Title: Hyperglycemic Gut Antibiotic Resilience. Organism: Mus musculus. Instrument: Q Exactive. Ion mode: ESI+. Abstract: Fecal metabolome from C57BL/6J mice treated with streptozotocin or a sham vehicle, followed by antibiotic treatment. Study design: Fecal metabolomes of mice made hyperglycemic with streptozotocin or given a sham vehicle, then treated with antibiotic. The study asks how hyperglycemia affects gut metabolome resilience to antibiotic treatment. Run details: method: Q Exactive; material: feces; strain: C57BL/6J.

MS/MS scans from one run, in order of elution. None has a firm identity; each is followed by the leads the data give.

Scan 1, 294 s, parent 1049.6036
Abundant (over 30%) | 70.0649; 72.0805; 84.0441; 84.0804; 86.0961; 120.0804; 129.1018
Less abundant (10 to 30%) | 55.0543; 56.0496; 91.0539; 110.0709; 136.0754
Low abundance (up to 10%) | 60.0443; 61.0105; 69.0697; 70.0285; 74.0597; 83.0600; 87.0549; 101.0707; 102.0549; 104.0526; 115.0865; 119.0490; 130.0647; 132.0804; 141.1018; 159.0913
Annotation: Best ion formula, uncertain: C52H93N2O15S2+. Another ion of the same compound would help confirm this.
Fragment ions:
- 159.0913 C10H11N2+
- 141.1018 C7H13N2O+
- 136.0754 C8H10NO+
- 132.0804 C9H10N+
- 130.0647 C9H8N+
- 129.1018 C6H13N2O+
- 120.0804 C8H10N+
- 119.0490 C8H7O+
- 115.0865 C5H11N2O+
- 104.0526 C4H10NS+
- 102.0549 C4H8NO2+
- 101.0707 C4H9N2O+
- 91.0539 C7H7+
- 87.0549 C3H7N2O+
- 86.0961 C5H12N+
- 84.0804 C5H10N+
- 84.0441 C4H6NO+
- 83.0600 C4H7N2+
- 74.0597 C3H8NO+
- 72.0805 C4H10N+
- 70.0649 C4H8N+
- 70.0285 C3H4NO+
- 69.0697 C5H9+
- 61.0105 C2H5S+
- 60.0443 C2H6NO+
- 56.0496 C3H6N+
- 55.0543 C4H7+

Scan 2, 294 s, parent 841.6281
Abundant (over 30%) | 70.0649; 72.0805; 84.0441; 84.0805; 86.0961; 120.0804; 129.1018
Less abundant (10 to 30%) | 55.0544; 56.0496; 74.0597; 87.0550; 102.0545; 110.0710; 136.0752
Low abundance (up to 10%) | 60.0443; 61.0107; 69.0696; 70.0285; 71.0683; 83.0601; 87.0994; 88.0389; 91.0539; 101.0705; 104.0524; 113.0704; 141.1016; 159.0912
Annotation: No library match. Formula: undetermined. Small ions: 120.0804 C8H10N+, 102.0545 C4H8NO2+, 101.0705 C4H9N2O+, 91.0539 C7H7+, 87.0550 C3H7N2O+, 86.0961 C5H12N+, 84.0805 C5H10N+, 84.0441 C4H6NO+, 83.0601 C4H7N2+, 74.0597 C3H8NO+, 72.0805 C4H10N+, 70.0649 C4H8N+, 70.0285 C3H4NO+, 69.0696 C5H9+, 60.0443 C2H6NO+, 56.0496 C3H6N+, 55.0544 C4H7+. Possible markers: 120.0804 (phenylalanine immonium), 86.0961 (leucine or isoleucine immonium), 84.0805 (lysine or pipecolate immonium).

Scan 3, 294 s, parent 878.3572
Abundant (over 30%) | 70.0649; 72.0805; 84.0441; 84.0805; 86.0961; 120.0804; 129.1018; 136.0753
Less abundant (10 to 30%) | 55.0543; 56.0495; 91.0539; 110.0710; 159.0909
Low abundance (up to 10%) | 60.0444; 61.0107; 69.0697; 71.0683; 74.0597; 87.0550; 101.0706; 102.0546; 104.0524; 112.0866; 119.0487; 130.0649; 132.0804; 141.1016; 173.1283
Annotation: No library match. Formula: undetermined. Small ions: 159.0909 C10H11N2+, 132.0804 C9H10N+, 130.0649 C9H8N+, 120.0804 C8H10N+, 102.0546 C4H8NO2+, 91.0539 C7H7+, 87.0550 C3H7N2O+, 86.0961 C5H12N+, 84.0805 C5H10N+, 84.0441 C4H6NO+, 74.0597 C3H8NO+, 72.0805 C4H10N+, 70.0649 C4H8N+, 69.0697 C5H9+, 60.0444 C2H6NO+, 56.0495 C3H6N+, 55.0543 C4H7+. Possible markers: 120.0804 (phenylalanine immonium), 91.0539 (benzyl or tropylium), 86.0961 (leucine or isoleucine immonium).

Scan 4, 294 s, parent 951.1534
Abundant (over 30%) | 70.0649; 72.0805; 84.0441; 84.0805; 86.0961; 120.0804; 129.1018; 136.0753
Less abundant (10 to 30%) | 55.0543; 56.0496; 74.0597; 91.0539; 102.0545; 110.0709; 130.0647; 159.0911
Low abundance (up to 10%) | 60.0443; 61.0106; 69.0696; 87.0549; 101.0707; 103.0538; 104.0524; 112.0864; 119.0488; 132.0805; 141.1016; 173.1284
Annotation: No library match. Formula: undetermined. Small ions: 159.0911 C10H11N2+, 132.0805 C9H10N+, 130.0647 C9H8N+, 120.0804 C8H10N+, 112.0864 C5H10N3+, 102.0545 C4H8NO2+, 101.0707 C4H9N2O+, 91.0539 C7H7+, 87.0549 C3H7N2O+, 86.0961 C5H12N+, 84.0805 C5H10N+, 84.0441 C4H6NO+, 74.0597 C3H8NO+, 72.0805 C4H10N+, 70.0649 C4H8N+, 69.0696 C5H9+, 60.0443 C2H6NO+, 56.0496 C3H6N+, 55.0543 C4H7+. Possible markers: 159.0911 (tryptophan immonium), 120.0804 (phenylalanine immonium), 91.0539 (benzyl or tropylium).

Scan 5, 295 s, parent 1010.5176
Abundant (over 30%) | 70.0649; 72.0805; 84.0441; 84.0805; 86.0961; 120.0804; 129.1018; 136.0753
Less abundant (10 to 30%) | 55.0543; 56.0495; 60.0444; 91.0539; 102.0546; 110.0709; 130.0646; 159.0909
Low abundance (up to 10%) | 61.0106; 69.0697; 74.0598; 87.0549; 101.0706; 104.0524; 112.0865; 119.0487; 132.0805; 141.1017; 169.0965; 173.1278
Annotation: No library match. Formula: undetermined. Small ions: 159.0909 C10H11N2+, 132.0805 C9H10N+, 130.0646 C9H8N+, 120.0804 C8H10N+, 112.0865 C5H10N3+, 102.0546 C4H8NO2+, 101.0706 C4H9N2O+, 91.0539 C7H7+, 87.0549 C3H7N2O+, 86.0961 C5H12N+, 84.0805 C5H10N+, 84.0441 C4H6NO+, 74.0598 C3H8NO+, 72.0805 C4H10N+, 70.0649 C4H8N+, 69.0697 C5H9+, 60.0444 C2H6NO+, 56.0495 C3H6N+, 55.0543 C4H7+. Possible markers: 159.0909 (tryptophan immonium), 120.0804 (phenylalanine immonium), 91.0539 (benzyl or tropylium).

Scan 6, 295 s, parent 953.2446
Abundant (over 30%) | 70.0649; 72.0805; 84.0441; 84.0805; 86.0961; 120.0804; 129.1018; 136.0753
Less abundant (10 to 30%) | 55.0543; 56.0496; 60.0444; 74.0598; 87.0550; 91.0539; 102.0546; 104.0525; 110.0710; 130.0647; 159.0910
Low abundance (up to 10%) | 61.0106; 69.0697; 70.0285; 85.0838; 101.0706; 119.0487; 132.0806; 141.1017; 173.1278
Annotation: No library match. Formula: undetermined. Small ions: 159.0910 C10H11N2+, 132.0806 C9H10N+, 130.0647 C9H8N+, 120.0804 C8H10N+, 102.0546 C4H8NO2+, 101.0706 C4H9N2O+, 91.0539 C7H7+, 87.0550 C3H7N2O+, 86.0961 C5H12N+, 84.0805 C5H10N+, 84.0441 C4H6NO+, 74.0598 C3H8NO+, 72.0805 C4H10N+, 70.0649 C4H8N+, 70.0285 C3H4NO+, 69.0697 C5H9+, 60.0444 C2H6NO+, 56.0496 C3H6N+, 55.0543 C4H7+. Possible markers: 159.0910 (tryptophan immonium), 130.0647 (indole methylene), 120.0804 (phenylalanine immonium).

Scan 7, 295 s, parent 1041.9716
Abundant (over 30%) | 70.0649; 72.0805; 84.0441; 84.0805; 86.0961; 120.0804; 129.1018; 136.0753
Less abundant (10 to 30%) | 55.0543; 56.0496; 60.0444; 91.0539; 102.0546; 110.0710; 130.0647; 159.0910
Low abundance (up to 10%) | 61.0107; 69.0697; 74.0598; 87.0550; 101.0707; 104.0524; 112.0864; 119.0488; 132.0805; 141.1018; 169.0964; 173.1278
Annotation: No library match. Formula: undetermined. Small ions: 159.0910 C10H11N2+, 132.0805 C9H10N+, 130.0647 C9H8N+, 120.0804 C8H10N+, 112.0864 C5H10N3+, 102.0546 C4H8NO2+, 101.0707 C4H9N2O+, 91.0539 C7H7+, 87.0550 C3H7N2O+, 86.0961 C5H12N+, 84.0805 C5H10N+, 84.0441 C4H6NO+, 74.0598 C3H8NO+, 72.0805 C4H10N+, 70.0649 C4H8N+, 69.0697 C5H9+, 60.0444 C2H6NO+, 56.0496 C3H6N+, 55.0543 C4H7+. Possible markers: 159.0910 (tryptophan immonium), 130.0647 (indole methylene), 120.0804 (phenylalanine immonium).

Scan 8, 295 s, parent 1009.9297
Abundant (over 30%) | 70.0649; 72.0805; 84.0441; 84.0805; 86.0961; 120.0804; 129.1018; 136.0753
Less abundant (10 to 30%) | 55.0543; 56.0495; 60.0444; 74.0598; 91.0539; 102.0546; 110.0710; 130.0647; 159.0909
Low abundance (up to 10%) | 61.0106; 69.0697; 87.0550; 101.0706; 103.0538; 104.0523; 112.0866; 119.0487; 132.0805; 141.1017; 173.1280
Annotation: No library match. Formula: undetermined. Small ions: 159.0909 C10H11N2+, 132.0805 C9H10N+, 130.0647 C9H8N+, 120.0804 C8H10N+, 103.0538 C8H7+, 102.0546 C4H8NO2+, 101.0706 C4H9N2O+, 91.0539 C7H7+, 87.0550 C3H7N2O+, 86.0961 C5H12N+, 84.0805 C5H10N+, 84.0441 C4H6NO+, 74.0598 C3H8NO+, 72.0805 C4H10N+, 70.0649 C4H8N+, 69.0697 C5H9+, 60.0444 C2H6NO+, 56.0495 C3H6N+, 55.0543 C4H7+. Possible markers: 159.0909 (tryptophan immonium), 120.0804 (phenylalanine immonium), 91.0539 (benzyl or tropylium).

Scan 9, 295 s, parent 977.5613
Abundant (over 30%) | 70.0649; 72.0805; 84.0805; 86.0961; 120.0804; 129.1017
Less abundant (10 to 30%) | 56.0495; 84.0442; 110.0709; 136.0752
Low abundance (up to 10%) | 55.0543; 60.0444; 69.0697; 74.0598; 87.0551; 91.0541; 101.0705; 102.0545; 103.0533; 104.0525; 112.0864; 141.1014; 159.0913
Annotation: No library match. Formula: undetermined. Small ions: 159.0913 C10H11N2+, 120.0804 C8H10N+, 102.0545 C4H8NO2+, 101.0705 C4H9N2O+, 91.0541 C7H7+, 86.0961 C5H12N+, 84.0805 C5H10N+, 84.0442 C4H6NO+, 74.0598 C3H8NO+, 72.0805 C4H10N+, 70.0649 C4H8N+, 69.0697 C5H9+, 56.0495 C3H6N+, 55.0543 C4H7+. Possible markers: 120.0804 (phenylalanine immonium), 86.0961 (leucine or isoleucine immonium), 84.0805 (lysine or pipecolate immonium).

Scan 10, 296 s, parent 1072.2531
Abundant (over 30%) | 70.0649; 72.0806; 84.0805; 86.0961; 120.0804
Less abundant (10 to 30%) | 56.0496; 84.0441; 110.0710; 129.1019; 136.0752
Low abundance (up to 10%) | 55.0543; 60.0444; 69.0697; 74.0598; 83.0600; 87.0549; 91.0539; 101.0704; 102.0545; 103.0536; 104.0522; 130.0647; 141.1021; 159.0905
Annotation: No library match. Formula: undetermined. Small ions: 159.0905 C10H11N2+, 130.0647 C9H8N+, 120.0804 C8H10N+, 91.0539 C7H7+, 87.0549 C3H7N2O+, 86.0961 C5H12N+, 84.0805 C5H10N+, 84.0441 C4H6NO+, 83.0600 C4H7N2+, 74.0598 C3H8NO+, 72.0806 C4H10N+, 70.0649 C4H8N+, 60.0444 C2H6NO+, 56.0496 C3H6N+, 55.0543 C4H7+. Possible markers: 120.0804 (phenylalanine immonium), 86.0961 (leucine or isoleucine immonium), 84.0805 (lysine or pipecolate immonium).

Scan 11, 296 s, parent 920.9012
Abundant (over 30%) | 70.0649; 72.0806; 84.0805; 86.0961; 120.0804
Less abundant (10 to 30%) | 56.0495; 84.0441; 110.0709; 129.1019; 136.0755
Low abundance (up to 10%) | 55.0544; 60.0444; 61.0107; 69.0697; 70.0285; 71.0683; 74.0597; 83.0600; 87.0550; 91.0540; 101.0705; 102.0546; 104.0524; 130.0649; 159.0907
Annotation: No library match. Formula: undetermined. Small ions: 159.0907 C10H11N2+, 136.0755 C8H10NO+, 130.0649 C9H8N+, 120.0804 C8H10N+, 110.0709 C5H8N3+, 102.0546 C4H8NO2+, 101.0705 C4H9N2O+, 91.0540 C7H7+, 87.0550 C3H7N2O+, 86.0961 C5H12N+, 84.0805 C5H10N+, 84.0441 C4H6NO+, 83.0600 C4H7N2+, 74.0597 C3H8NO+, 72.0806 C4H10N+, 70.0649 C4H8N+, 69.0697 C5H9+, 60.0444 C2H6NO+, 56.0495 C3H6N+, 55.0544 C4H7+. Possible markers: 136.0755 (tyrosine immonium), 120.0804 (phenylalanine immonium), 110.0709 (histidine immonium).

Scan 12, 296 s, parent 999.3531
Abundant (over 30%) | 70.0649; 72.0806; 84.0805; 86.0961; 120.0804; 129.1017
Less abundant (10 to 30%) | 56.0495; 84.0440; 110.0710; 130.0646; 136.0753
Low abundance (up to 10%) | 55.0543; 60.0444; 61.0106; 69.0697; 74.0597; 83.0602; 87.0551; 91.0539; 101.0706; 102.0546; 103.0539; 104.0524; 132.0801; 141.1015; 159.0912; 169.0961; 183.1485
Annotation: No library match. Formula: undetermined. Small ions: 159.0912 C10H11N2+, 130.0646 C9H8N+, 120.0804 C8H10N+, 103.0539 C8H7+, 102.0546 C4H8NO2+, 91.0539 C7H7+, 87.0551 C3H7N2O+, 86.0961 C5H12N+, 84.0805 C5H10N+, 84.0440 C4H6NO+, 74.0597 C3H8NO+, 72.0806 C4H10N+, 70.0649 C4H8N+, 60.0444 C2H6NO+, 56.0495 C3H6N+, 55.0543 C4H7+. Possible markers: 120.0804 (phenylalanine immonium), 86.0961 (leucine or isoleucine immonium), 84.0805 (lysine or pipecolate immonium).

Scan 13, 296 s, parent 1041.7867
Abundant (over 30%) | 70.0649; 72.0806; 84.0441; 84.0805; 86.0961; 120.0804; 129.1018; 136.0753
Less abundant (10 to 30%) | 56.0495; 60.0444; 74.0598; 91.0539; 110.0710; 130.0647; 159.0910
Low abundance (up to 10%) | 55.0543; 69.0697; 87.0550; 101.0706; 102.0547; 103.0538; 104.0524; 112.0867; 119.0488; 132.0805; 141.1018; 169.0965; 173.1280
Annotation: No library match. Formula: undetermined. Small ions: 159.0910 C10H11N2+, 132.0805 C9H10N+, 130.0647 C9H8N+, 120.0804 C8H10N+, 103.0538 C8H7+, 102.0547 C4H8NO2+, 101.0706 C4H9N2O+, 91.0539 C7H7+, 87.0550 C3H7N2O+, 86.0961 C5H12N+, 84.0805 C5H10N+, 84.0441 C4H6NO+, 74.0598 C3H8NO+, 72.0806 C4H10N+, 70.0649 C4H8N+, 69.0697 C5H9+, 60.0444 C2H6NO+, 56.0495 C3H6N+, 55.0543 C4H7+. Possible markers: 159.0910 (tryptophan immonium), 120.0804 (phenylalanine immonium), 91.0539 (benzyl or tropylium).

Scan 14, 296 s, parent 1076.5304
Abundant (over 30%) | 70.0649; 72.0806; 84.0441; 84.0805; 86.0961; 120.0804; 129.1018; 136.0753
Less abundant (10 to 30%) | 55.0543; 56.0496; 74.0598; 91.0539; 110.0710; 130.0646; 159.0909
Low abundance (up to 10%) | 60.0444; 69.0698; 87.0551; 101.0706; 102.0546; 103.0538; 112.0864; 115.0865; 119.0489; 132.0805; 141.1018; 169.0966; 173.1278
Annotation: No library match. Formula: undetermined. Small ions: 159.0909 C10H11N2+, 132.0805 C9H10N+, 130.0646 C9H8N+, 120.0804 C8H10N+, 115.0865 C5H11N2O+, 112.0864 C5H10N3+, 103.0538 C8H7+, 102.0546 C4H8NO2+, 101.0706 C4H9N2O+, 91.0539 C7H7+, 87.0551 C3H7N2O+, 86.0961 C5H12N+, 84.0805 C5H10N+, 84.0441 C4H6NO+, 74.0598 C3H8NO+, 72.0806 C4H10N+, 70.0649 C4H8N+, 69.0698 C5H9+, 60.0444 C2H6NO+, 56.0496 C3H6N+, 55.0543 C4H7+. Possible markers: 159.0909 (tryptophan immonium), 120.0804 (phenylalanine immonium), 91.0539 (benzyl or tropylium).

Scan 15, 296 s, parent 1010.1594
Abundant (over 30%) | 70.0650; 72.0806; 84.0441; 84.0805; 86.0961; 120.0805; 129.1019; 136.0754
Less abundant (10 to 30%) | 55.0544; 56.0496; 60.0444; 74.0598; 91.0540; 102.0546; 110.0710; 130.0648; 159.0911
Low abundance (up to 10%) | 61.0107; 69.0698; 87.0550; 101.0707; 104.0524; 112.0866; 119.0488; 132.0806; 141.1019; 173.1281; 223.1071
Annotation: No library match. Formula: undetermined. Small ions: 159.0911 C10H11N2+, 141.1019 C7H13N2O+, 132.0806 C9H10N+, 130.0648 C9H8N+, 120.0805 C8H10N+, 102.0546 C4H8NO2+, 101.0707 C4H9N2O+, 91.0540 C7H7+, 87.0550 C3H7N2O+, 86.0961 C5H12N+, 84.0805 C5H10N+, 84.0441 C4H6NO+, 74.0598 C3H8NO+, 72.0806 C4H10N+, 70.0650 C4H8N+, 69.0698 C5H9+, 60.0444 C2H6NO+, 56.0496 C3H6N+, 55.0544 C4H7+. Possible markers: 159.0911 (tryptophan immonium), 120.0805 (phenylalanine immonium), 91.0540 (benzyl or tropylium).

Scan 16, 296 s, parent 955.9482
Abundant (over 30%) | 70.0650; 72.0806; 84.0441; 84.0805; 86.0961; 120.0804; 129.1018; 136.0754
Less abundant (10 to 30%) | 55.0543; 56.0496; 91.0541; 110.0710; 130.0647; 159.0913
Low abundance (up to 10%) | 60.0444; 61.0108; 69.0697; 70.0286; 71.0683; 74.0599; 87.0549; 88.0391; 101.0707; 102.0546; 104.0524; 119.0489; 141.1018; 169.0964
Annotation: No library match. Formula: undetermined. Small ions: 159.0913 C10H11N2+, 136.0754 C8H10NO+, 130.0647 C9H8N+, 120.0804 C8H10N+, 102.0546 C4H8NO2+, 101.0707 C4H9N2O+, 91.0541 C7H7+, 88.0391 C3H6NO2+, 87.0549 C3H7N2O+, 86.0961 C5H12N+, 84.0805 C5H10N+, 84.0441 C4H6NO+, 74.0599 C3H8NO+, 72.0806 C4H10N+, 70.0650 C4H8N+, 70.0286 C3H4NO+, 69.0697 C5H9+, 60.0444 C2H6NO+, 56.0496 C3H6N+, 55.0543 C4H7+. Possible markers: 136.0754 (tyrosine immonium), 120.0804 (phenylalanine immonium), 86.0961 (leucine or isoleucine immonium).

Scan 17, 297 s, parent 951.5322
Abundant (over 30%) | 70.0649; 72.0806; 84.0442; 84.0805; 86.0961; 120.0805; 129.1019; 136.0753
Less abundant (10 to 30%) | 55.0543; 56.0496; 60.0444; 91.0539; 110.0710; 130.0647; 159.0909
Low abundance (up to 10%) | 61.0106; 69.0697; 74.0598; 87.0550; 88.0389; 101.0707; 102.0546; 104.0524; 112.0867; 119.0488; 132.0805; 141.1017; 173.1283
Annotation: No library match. Formula: undetermined. Small ions: 159.0909 C10H11N2+, 132.0805 C9H10N+, 130.0647 C9H8N+, 120.0805 C8H10N+, 102.0546 C4H8NO2+, 101.0707 C4H9N2O+, 91.0539 C7H7+, 88.0389 C3H6NO2+, 87.0550 C3H7N2O+, 86.0961 C5H12N+, 84.0805 C5H10N+, 84.0442 C4H6NO+, 74.0598 C3H8NO+, 72.0806 C4H10N+, 70.0649 C4H8N+, 69.0697 C5H9+, 60.0444 C2H6NO+, 56.0496 C3H6N+, 55.0543 C4H7+. Possible markers: 159.0909 (tryptophan immonium), 120.0805 (phenylalanine immonium), 91.0539 (benzyl or tropylium).

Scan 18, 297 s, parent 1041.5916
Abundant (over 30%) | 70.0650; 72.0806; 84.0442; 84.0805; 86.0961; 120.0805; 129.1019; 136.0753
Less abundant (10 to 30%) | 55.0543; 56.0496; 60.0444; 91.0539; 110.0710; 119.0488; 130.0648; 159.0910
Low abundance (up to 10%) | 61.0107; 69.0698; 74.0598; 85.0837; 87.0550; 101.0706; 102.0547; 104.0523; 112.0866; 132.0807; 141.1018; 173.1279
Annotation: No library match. Formula: undetermined. Small ions: 159.0910 C10H11N2+, 132.0807 C9H10N+, 130.0648 C9H8N+, 120.0805 C8H10N+, 102.0547 C4H8NO2+, 101.0706 C4H9N2O+, 91.0539 C7H7+, 87.0550 C3H7N2O+, 86.0961 C5H12N+, 84.0805 C5H10N+, 84.0442 C4H6NO+, 74.0598 C3H8NO+, 72.0806 C4H10N+, 70.0650 C4H8N+, 69.0698 C5H9+, 60.0444 C2H6NO+, 56.0496 C3H6N+, 55.0543 C4H7+. Possible markers: 159.0910 (tryptophan immonium), 130.0648 (indole methylene), 120.0805 (phenylalanine immonium).

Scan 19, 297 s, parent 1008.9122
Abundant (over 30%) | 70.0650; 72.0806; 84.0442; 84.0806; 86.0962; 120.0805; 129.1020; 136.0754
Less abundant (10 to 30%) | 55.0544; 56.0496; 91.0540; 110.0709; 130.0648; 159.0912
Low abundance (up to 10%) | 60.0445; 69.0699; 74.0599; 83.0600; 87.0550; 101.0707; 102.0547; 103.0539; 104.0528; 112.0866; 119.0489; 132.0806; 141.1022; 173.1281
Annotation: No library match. Formula: undetermined. Small ions: 159.0912 C10H11N2+, 141.1022 C7H13N2O+, 136.0754 C8H10NO+, 132.0806 C9H10N+, 130.0648 C9H8N+, 129.1020 C6H13N2O+, 120.0805 C8H10N+, 103.0539 C8H7+, 102.0547 C4H8NO2+, 101.0707 C4H9N2O+, 91.0540 C7H7+, 87.0550 C3H7N2O+, 86.0962 C5H12N+, 84.0806 C5H10N+, 84.0442 C4H6NO+, 83.0600 C4H7N2+, 74.0599 C3H8NO+, 72.0806 C4H10N+, 70.0650 C4H8N+, 60.0445 C2H6NO+, 56.0496 C3H6N+, 55.0544 C4H7+. Possible markers: 136.0754 (tyrosine immonium), 120.0805 (phenylalanine immonium), 86.0962 (leucine or isoleucine immonium).
